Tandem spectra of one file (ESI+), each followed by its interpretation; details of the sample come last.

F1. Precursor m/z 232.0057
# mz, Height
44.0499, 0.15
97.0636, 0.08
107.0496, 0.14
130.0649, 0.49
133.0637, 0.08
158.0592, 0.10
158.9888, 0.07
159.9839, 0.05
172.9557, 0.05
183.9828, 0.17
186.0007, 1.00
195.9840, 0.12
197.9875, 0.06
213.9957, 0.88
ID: Losses from the precursor: 2 H2O to 195.9840, CH2O2 to 186.0007. Formula: undetermined. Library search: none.

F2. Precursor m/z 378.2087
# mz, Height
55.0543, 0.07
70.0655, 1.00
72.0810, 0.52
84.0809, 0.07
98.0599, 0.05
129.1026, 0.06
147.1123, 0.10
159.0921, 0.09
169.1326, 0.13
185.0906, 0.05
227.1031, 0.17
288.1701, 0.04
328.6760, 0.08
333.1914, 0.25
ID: Low-mass fragments fit 147.1123 C6H15N2O2+, 129.1026 C6H13N2O+, 98.0599 C5H8NO+, 84.0809 C5H10N+, 72.0810 C4H10N+, 70.0655 C4H8N+, 55.0543 C4H7+. Often a marker: 70.0655 (proline immonium); isomers are possible. Formula: undetermined. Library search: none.

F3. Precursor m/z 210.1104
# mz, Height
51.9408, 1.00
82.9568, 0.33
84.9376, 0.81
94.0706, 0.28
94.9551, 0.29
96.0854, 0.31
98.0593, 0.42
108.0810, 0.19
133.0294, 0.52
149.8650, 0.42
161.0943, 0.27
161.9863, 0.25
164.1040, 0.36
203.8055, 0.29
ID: Losses from the precursor: CH2O2 to 164.1040. Formula: undetermined. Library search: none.

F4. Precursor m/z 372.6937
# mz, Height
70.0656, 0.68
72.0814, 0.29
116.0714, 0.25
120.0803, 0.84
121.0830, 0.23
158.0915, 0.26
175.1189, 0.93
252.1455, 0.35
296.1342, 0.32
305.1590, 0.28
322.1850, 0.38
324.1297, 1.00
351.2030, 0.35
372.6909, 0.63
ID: Low-mass fragments fit 120.0803 C8H10N+, 70.0656 C4H8N+. Often a marker: 120.0803 (phenylalanine immonium), 70.0656 (proline immonium); isomers are possible. Formula: undetermined. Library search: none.

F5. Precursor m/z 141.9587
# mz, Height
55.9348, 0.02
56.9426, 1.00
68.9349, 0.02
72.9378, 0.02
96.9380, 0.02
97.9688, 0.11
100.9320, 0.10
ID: Likely inorganic or metal-containing ion. (p = 0.80).

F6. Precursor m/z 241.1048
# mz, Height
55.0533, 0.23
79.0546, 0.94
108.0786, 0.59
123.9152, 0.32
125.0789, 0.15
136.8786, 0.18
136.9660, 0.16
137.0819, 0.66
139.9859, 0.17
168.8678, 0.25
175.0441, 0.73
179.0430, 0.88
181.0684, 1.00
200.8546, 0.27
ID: Low-mass fragments fit 137.0819 C6H9N4+, 79.0546 C6H7+. Formula: undetermined. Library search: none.

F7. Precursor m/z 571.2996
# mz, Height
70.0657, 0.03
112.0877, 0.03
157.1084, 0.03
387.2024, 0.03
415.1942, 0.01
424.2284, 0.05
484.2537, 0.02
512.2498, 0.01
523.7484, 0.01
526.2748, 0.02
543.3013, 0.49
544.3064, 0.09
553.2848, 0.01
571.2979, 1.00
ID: Peaks explained: 387.2024 C20H27N4O4+, 157.1084 C6H13N4O+. Best ion formula, uncertain: C27H39N8O6+.

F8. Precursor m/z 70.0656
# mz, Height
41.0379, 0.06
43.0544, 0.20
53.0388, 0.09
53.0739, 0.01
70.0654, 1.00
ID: Losses from the precursor: NH3 to 53.0388, HCN to 43.0544. Peaks explained: 53.0388 C4H5+, 43.0544 C3H7+. The ion is C4H8N+. (p = 0.99).

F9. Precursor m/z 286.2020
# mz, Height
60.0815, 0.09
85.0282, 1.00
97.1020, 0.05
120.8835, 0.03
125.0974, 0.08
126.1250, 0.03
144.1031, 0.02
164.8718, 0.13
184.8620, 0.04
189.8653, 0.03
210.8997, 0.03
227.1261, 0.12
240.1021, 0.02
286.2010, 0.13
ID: Best ion formula, uncertain: C15H28NO4+. This spectrum alone may not be enough to confirm it. (p = 0.79).

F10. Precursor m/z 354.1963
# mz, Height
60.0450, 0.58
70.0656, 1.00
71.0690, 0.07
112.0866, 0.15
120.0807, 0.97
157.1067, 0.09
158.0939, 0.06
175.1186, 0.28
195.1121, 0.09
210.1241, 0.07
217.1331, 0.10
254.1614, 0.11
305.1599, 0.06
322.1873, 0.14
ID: Low-mass fragments fit 120.0807 C8H10N+, 112.0866 C5H10N3+, 70.0656 C4H8N+. Often a marker: 120.0807 (phenylalanine immonium), 70.0656 (proline immonium); isomers are possible. Formula: undetermined. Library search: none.

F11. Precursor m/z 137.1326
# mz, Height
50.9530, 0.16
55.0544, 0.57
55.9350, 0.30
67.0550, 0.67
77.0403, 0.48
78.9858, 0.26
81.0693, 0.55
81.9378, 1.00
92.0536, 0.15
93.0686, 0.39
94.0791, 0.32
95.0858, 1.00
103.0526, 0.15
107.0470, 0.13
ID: Losses from the precursor: C3H6 to 95.0858, C4H8 to 81.0693. Peaks explained: 95.0858 C7H11+, 81.0693 C6H9+, 67.0550 C5H7+, 55.0544 C4H7+. The ion is C10H17+.

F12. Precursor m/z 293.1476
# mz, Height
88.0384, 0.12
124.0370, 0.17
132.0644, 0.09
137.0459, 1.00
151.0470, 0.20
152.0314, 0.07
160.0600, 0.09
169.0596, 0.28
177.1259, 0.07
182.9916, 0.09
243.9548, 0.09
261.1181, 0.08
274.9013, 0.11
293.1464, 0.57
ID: Low-mass fragments fit 160.0600 C6H10NO4+. Formula: undetermined. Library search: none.

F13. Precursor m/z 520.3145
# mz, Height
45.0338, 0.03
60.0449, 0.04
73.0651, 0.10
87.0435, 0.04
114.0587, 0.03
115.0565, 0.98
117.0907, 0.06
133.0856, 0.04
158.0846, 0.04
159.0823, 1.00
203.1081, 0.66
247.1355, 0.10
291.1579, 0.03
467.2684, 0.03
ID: Low-mass fragments fit 117.0907 C6H13O2+, 73.0651 C4H9O+. Formula: undetermined. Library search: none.

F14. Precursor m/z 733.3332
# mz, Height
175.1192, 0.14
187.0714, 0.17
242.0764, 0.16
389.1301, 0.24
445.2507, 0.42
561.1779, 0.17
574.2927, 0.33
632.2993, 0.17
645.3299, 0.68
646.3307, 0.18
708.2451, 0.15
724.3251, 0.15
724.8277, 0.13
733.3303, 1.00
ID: Formula: undetermined. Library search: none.

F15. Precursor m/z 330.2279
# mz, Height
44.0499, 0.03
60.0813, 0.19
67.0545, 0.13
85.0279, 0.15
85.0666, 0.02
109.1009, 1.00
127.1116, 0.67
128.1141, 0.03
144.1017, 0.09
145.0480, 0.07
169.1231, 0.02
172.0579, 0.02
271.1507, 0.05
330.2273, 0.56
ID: Fragment formulas: 127.1116 C8H15O+, 109.1009 C8H13+, 85.0279 C4H5O2+, 60.0813 C3H10N+. C17H32NO5+; most likely C17H31NO5 as [M+H]+. No structure assigned. (p = 0.90).

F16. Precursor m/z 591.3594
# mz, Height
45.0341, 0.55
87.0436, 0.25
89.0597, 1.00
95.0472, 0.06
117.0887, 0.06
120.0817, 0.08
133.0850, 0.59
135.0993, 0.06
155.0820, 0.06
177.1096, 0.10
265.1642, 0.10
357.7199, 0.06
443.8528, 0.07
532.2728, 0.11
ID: Assigned ions: 133.0850 C6H13O3+, 89.0597 C4H9O2+, 45.0341 C2H5O+. Likely HO-PEG13-OH, OCCOCCOCCOCCOCCOCCOCCOCCOCCOCCOCCOCCOCCO (C26H54O14, [M+H]+). (p = 0.81).
Possible structures for C26H54O14 [M+H]+ (probability): HO-PEG13-OH, OCCOCCOCCOCCOCCOCCOCCOCCOCCOCCOCCOCCOCCO, p=0.81; other, p=0.19

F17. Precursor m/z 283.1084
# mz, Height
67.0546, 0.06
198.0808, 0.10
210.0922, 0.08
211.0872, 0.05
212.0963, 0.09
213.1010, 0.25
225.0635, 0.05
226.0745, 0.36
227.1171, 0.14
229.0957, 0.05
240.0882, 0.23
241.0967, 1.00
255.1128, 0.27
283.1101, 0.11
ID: Losses from the precursor: CO to 255.1128, C2H2O to 241.0967. The ion is C16H15N2O3+. A better scan would help confirm this. (p = 0.97).

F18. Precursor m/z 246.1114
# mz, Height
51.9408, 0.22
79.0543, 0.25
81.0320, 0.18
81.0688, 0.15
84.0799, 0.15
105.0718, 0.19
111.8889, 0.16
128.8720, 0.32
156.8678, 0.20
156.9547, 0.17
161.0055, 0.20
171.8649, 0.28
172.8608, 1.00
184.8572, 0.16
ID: Low-mass fragments fit 79.0543 C6H7+. Formula: undetermined. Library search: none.

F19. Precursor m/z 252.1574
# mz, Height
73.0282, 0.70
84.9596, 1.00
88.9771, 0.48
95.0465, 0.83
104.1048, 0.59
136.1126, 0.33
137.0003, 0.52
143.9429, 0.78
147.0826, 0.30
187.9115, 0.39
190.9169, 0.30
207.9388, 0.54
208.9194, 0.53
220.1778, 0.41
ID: Low-mass fragments fit 73.0282 C3H5O2+. Formula: undetermined. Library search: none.

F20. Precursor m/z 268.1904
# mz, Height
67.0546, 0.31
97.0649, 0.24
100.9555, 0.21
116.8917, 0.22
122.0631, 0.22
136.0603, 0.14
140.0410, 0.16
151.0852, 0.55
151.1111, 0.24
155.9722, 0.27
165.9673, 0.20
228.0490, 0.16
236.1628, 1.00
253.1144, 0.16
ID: Losses from the precursor: CH4O to 236.1628. Low-mass fragments fit 97.0649 C6H9O+, 67.0546 C5H7+. Formula: undetermined. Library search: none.

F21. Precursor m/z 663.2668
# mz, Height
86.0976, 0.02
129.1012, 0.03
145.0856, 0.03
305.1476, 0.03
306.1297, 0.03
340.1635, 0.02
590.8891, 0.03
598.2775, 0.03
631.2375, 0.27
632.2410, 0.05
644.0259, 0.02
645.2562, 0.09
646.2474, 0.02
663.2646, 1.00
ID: Losses from the precursor: CH4O to 631.2375. Tentative formulas, best first: C31H45ClN2NaO10+, score 0.74; C34H39N4O10+, score 0.11. Top candidate: [M+Na]+ of C31H45ClN2O10. If C31H45ClN2NaO10+: main product ions: 645.2562 C31H43ClN2NaO9+, 631.2375 C30H41ClN2NaO9+. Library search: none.

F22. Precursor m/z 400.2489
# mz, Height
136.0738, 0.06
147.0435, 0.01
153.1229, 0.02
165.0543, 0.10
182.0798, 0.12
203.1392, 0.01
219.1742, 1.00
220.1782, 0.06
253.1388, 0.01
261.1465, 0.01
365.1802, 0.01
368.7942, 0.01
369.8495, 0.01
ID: Tentative formulas, best first: C24H34NO4+, score 0.69. If C24H34NO4+: main product ions: 219.1742 C15H23O+, 165.0543 C9H9O3+. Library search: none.

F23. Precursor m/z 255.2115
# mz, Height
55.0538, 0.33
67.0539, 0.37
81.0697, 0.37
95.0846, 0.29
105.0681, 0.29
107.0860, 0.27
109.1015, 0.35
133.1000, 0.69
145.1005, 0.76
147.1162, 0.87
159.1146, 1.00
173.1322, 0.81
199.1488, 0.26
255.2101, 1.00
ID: Losses from the precursor: C4H8 to 199.1488. Main product ions: 173.1322 C13H17+, 147.1162 C11H15+, 145.1005 C11H13+, 81.0697 C6H9+. The ion is C19H27+. (p = 1.00).

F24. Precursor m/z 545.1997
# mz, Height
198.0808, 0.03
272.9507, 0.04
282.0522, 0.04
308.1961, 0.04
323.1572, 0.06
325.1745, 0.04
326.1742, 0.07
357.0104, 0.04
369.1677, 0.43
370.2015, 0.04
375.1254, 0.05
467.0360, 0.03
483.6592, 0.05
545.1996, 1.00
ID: Main product ions: 375.1254 C14H24NaO10+, 369.1677 C20H26NaO5+. Best ion formula, uncertain: C26H34NaO11+. (p = 0.53).

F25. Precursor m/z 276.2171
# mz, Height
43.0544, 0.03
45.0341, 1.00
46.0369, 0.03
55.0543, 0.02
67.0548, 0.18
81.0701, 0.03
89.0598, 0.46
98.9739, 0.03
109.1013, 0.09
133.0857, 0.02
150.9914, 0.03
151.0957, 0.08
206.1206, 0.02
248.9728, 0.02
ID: Low-mass fragments fit 89.0598 C4H9O2+. Often a marker: 89.0598 (polyethylene glycol unit); isomers are possible. Formula: undetermined. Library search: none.

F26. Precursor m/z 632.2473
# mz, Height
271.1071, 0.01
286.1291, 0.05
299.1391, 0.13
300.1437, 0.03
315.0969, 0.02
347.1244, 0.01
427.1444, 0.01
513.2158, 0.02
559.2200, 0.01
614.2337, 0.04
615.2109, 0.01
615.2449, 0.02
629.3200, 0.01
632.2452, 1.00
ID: Losses from the precursor: H2O to 614.2337. Formula: undetermined. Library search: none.

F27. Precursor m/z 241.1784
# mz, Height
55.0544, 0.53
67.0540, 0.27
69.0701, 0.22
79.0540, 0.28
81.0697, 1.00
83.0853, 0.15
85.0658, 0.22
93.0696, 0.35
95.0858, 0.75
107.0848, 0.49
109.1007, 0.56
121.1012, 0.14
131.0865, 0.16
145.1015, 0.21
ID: Low-mass fragments fit 109.1007 C8H13+, 95.0858 C7H11+, 93.0696 C7H9+, 81.0697 C6H9+, 79.0540 C6H7+, 69.0701 C5H9+, 67.0540 C5H7+, 55.0544 C4H7+. Formula: undetermined. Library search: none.

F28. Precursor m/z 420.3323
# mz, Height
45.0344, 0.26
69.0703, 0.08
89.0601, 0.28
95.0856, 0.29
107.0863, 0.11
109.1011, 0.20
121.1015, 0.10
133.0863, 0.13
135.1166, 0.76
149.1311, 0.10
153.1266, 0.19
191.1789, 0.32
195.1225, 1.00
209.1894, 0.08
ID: Fragment formulas: 195.1225 C8H19O5+, 191.1789 C14H23+, 135.1166 C10H15+, 109.1011 C8H13+, 95.0856 C7H11+, 45.0344 C2H5O+. C22H46NO6+; most likely C22H42O6 as [M+NH4]+. No structure assigned. (p = 0.89).

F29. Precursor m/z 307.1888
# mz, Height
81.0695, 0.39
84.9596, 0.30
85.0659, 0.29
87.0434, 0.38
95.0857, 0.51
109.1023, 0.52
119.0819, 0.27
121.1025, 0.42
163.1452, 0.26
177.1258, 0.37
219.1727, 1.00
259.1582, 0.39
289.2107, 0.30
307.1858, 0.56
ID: Low-mass fragments fit 95.0857 C7H11+, 81.0695 C6H9+. Formula: undetermined. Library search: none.

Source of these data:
Species: Homo sapiens
Mass spectrometer: 6545 Q-TOF LC/MS
This injection: dose: 40 uL injection
Title: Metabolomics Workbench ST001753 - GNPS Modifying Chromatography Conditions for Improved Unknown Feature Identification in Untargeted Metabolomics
Keywords: GNPS
Accession: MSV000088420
